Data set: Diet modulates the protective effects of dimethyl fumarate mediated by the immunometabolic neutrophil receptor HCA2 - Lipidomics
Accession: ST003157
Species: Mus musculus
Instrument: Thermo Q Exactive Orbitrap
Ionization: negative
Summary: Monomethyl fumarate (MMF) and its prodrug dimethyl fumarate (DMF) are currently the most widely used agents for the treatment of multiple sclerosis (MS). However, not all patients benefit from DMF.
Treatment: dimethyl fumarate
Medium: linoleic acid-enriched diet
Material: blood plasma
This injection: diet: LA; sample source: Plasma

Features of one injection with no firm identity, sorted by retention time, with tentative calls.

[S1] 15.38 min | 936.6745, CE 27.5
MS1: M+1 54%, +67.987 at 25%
82.946 (0.438); 91.975 (1.000); 126.906 (0.485); 126.937 (0.676); 127.003 (0.399) C3H4NaO4-;
134.905 (0.184); 204.976 (0.201); 303.233 (0.781); 365.343 (0.293); 550.994 (0.204);
917.560 (0.210)
-> A weak lead: HexCer 44:2;O4, C50H95NO10, [M-H+HCOONa]-. Another ion of the same compound would help confirm this.

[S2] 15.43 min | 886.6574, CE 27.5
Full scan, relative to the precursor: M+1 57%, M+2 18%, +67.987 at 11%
80.906 (0.132); 91.089 (0.127); 91.972 (0.259); 91.978 (0.384); 112.861 (0.141);
145.845 (0.138); 281.248 (0.234) C18H33O2-; 283.263 (0.320) C18H35O2-; 335.296 (1.000) C22H39O2-; 379.061 (0.155)
-> A weak lead: PC 40:2, C48H92NO8P, [M+HCOO]-.

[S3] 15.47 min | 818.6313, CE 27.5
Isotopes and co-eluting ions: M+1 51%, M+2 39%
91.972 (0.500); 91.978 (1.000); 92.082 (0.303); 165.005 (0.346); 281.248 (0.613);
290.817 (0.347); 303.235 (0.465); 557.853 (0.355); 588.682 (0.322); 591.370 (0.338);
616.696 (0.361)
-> Composition C46H89ClNO8-; not identified further. Another ion of the same compound would help confirm this. Much of the strong signal is not assigned to this ion.

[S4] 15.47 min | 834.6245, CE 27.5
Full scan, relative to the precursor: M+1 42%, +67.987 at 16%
72.084 (0.048); 91.974 (0.260); 168.045 (0.076); 182.927 (0.051); 283.264 (1.000) C18H35O2-;
437.165 (0.063); 654.689 (0.069); 774.646 (0.119)
-> Likely the lipid PC 36:0 (C44H88NO8P, [M+HCOO]-).

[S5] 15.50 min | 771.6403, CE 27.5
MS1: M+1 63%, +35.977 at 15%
78.960 (0.271) O3P-; 91.973 (0.283); 91.978 (0.237); 106.085 (0.134); 132.161 (0.139);
138.012 (0.141); 168.044 (0.816) C4H11NO4P-; 301.722 (0.151); 771.642 (1.000) precursor
-> Likely formula C44H89N2O6P ([M-H]-, ion C44H88N2O6P-).

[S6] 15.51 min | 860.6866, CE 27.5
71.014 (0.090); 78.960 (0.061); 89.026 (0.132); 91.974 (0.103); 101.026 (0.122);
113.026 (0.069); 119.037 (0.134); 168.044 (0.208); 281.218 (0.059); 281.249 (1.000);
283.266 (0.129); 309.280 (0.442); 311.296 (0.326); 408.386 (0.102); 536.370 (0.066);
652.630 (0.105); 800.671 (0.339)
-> Precursor loses C2H4O2 to 800.671. By mass alone: 71.014 C3H3O2-. No formula scored well. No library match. The spectrum may be mixed.

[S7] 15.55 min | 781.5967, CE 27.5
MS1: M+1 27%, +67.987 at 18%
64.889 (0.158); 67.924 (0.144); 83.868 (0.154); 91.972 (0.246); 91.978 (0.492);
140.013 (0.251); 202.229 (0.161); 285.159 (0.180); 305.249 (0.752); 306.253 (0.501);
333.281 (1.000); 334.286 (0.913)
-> Composition C45H83NO7P-; not identified further. What was isolated is the M+1 isotope of that ion.

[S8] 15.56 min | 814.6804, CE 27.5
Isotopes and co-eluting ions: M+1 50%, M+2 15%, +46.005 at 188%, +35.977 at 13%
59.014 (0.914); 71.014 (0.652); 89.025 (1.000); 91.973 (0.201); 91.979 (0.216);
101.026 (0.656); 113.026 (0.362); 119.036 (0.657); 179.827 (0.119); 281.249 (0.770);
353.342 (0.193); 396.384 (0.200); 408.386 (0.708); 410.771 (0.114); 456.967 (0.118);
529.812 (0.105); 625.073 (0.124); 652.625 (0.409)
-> By mass alone: 113.026 C5H5O3-, 89.025 C3H5O3-, 71.014 C3H3O2-, 59.014 C2H3O2-. No formula scored well. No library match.

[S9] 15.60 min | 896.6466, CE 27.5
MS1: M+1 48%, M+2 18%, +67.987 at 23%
84.063 (0.150); 91.975 (0.776); 97.860 (0.167); 112.987 (1.000); 151.852 (0.188);
305.250 (0.392); 343.404 (0.170); 359.296 (0.283); 569.972 (0.211); 618.354 (0.211) C28H51F3NO10-
-> Likely the lipid HexCer 40:1;O2 (C46H89NO8, [M+CF3COO]-). Another ion of the same compound would help confirm this.

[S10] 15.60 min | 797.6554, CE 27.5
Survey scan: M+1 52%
65.975 (0.044); 78.959 (0.386) O3P-; 91.972 (0.189); 91.979 (0.120); 168.044 (1.000) C4H11NO4P-;
408.220 (0.056); 464.134 (0.060); 740.290 (0.058); 797.656 (0.906) precursor
-> Likely the lipid SM 41:2;O2 (C46H91N2O6P, [M-H]-).

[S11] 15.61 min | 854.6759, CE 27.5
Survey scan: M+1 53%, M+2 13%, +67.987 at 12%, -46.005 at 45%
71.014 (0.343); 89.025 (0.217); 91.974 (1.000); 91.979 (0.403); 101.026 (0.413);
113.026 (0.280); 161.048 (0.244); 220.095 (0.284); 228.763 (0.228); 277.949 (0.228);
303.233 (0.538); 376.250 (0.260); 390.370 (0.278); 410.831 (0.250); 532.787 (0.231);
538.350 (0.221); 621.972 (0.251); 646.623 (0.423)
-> Tentative composition C49H92NO10-.

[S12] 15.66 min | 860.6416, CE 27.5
71.014 (0.054) C3H3O2-; 78.959 (0.100) O3P-; 88.968 (0.058); 89.025 (0.076) C3H5O3-; 91.974 (0.103);
101.026 (0.056) C4H5O3-; 168.044 (0.452) C4H11NO4P-; 169.048 (0.049); 281.249 (0.382) C18H33O2-; 283.264 (0.059) C18H35O2-;
309.279 (0.238) C20H37O2-; 311.296 (0.122) C20H39O2-; 408.385 (0.060) C26H50NO2-; 419.912 (0.042); 799.667 (0.063);
800.673 (1.000)
-> Composition C47H91NO10P-; not identified further. The spectrum may be mixed.

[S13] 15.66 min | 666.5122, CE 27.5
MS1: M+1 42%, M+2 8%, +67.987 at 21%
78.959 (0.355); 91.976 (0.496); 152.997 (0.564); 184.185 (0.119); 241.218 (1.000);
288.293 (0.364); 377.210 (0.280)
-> Candidate ion formulas, none certain: C35H73NO8P- (100% of fragment height). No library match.

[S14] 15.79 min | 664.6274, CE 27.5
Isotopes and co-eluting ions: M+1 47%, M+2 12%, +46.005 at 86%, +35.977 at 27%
91.975 (0.068); 255.233 (0.168) C16H31O2-; 267.233 (0.738) C17H31O2-; 364.359 (0.285) C24H46NO-; 365.343 (0.452) C24H45O2-;
390.375 (0.163) C26H48NO-; 406.370 (0.238) C26H48NO2-; 408.385 (1.000) C26H50NO2-; 420.385 (0.812) C27H50NO2-; 628.600 (0.146);
646.612 (0.049) C42H80NO3- (H2O lost); 664.626 (0.397) precursor
-> A weak lead: Cer 42:1;O3, C42H83NO4, [M-H]-.

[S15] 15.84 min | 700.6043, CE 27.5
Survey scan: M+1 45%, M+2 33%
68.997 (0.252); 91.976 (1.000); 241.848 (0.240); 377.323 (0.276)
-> Composition C42H83ClNO4-; not identified further. Another ion of the same compound would help confirm this. Much of the strong signal is not assigned to this ion.

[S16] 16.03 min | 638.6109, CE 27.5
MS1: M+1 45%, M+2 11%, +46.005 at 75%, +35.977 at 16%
255.233 (0.172) C16H31O2-; 267.233 (0.614) C17H31O2-; 280.265 (0.047) C18H34NO-; 338.343 (0.209) C22H44NO-; 339.327 (0.400) C22H43O2-;
364.358 (0.125) C24H46NO-; 380.353 (0.209) C24H46NO2-; 382.369 (1.000) C24H48NO2-; 394.369 (0.704) C25H48NO2-; 602.589 (0.175) C40H76NO2- (2 H2O lost);
620.601 (0.062) C40H78NO3- (H2O lost); 638.609 (0.380) precursor
-> Tentative composition C40H80NO4-. Another ion of the same compound would help confirm this.

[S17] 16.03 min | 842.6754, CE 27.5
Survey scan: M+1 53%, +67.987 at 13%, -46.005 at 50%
59.014 (0.510) C2H3O2-; 65.907 (0.139); 71.014 (0.372) C3H3O2-; 89.026 (0.728) C3H5O3-; 91.977 (1.000);
101.026 (0.636) C4H5O3-; 113.026 (0.418); 119.037 (0.471); 139.055 (0.156) C11H7-; 144.841 (0.183);
392.886 (0.166); 634.618 (0.929) C41H80NO3-
-> Tentative composition C48H92NO10-.

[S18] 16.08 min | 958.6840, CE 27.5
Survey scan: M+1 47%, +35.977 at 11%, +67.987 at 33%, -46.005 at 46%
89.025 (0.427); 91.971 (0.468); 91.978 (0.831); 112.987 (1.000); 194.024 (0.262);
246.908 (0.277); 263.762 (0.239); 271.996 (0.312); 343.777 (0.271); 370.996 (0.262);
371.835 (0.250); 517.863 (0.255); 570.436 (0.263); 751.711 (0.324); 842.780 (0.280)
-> Tentative composition C50H97NNaO14-. Another ion of the same compound would help confirm this. Much of the strong signal is not assigned to this ion.

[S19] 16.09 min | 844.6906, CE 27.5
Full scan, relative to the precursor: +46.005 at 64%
59.014 (0.594) C2H3O2-; 71.014 (0.523) C3H3O2-; 89.025 (0.800) C3H5O3-; 91.973 (0.162); 101.025 (0.509) C4H5O3-;
101.912 (0.051); 113.026 (0.210) C5H5O3-; 119.036 (0.482) C4H7O4-; 143.037 (0.070) C6H7O4-; 168.859 (0.046);
179.057 (0.061) C6H11O6-; 281.249 (0.061) C18H33O2-; 337.348 (0.205) C23H45O-; 383.355 (0.086) C24H47O3-; 438.395 (1.000) C27H52NO3-;
603.803 (0.064); 650.239 (0.062); 682.637 (0.157) C42H84NO5-
-> Likely formula C48H95NO10 ([M-H]-, ion C48H94NO10-).

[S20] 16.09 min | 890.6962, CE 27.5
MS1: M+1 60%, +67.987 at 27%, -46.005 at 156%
66.008 (0.151); 71.014 (0.328) C3H3O2-; 89.025 (0.626) C3H5O3-; 91.973 (1.000); 91.980 (0.344);
101.026 (0.262) C4H5O3-; 119.036 (0.449) C4H7O4-; 290.244 (0.183); 438.398 (0.464) C27H52NO3-; 693.557 (0.212) C38H77O10-
-> Tentative composition C49H96NO12-.

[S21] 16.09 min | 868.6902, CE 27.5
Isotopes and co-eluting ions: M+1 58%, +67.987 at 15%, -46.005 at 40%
66.092 (0.195); 71.014 (0.368) C3H3O2-; 89.025 (0.392) C3H5O3-; 91.974 (1.000); 101.025 (0.393) C4H5O3-;
113.026 (0.291) C5H5O3-; 119.036 (0.236) C4H7O4-; 660.632 (0.598) C43H82NO3-; 806.907 (0.311); 821.825 (0.263)
-> Tentative composition C50H94NO10-.

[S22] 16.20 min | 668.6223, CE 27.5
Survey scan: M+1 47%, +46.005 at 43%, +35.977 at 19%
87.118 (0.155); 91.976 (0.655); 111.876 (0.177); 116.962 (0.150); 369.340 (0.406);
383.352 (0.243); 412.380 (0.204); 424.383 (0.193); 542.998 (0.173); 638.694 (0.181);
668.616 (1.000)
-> Candidate ion formulas, none certain: C41H82NO5- (66% of fragment height). Assuming C41H82NO5-: assigned ions: 424.383 C26H50NO3-, 412.380 C25H50NO3-, 383.352 C24H47O3-, 369.340 C23H45O3-, 87.118 C6H15-. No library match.

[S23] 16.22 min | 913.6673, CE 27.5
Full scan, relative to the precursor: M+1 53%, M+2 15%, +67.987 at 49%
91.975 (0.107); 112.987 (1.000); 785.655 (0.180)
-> Tentative composition C48H95N2NaO10P-. Another ion of the same compound would help confirm this.

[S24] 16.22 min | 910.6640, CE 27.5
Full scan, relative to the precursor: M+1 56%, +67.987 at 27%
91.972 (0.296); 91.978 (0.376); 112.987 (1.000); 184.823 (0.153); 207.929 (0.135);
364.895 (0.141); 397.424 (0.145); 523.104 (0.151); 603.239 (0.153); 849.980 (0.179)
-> Tentative composition C49H93NNaO12-. Another ion of the same compound would help confirm this. Much of the strong signal is not assigned to this ion.

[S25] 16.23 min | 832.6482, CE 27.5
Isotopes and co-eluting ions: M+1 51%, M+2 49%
78.993 (0.112); 91.972 (0.279); 91.978 (0.257); 120.934 (0.124); 160.202 (0.141);
193.200 (0.136); 214.014 (0.125); 281.249 (1.000) C18H33O2-; 283.266 (0.218) C18H35O2-; 303.234 (0.438) C20H31O2-;
768.522 (0.155); 772.654 (0.202)
-> Likely the lipid HexCer 41:1;O2 (C47H91NO8, [M+Cl]-). Another ion of the same compound would help confirm this.
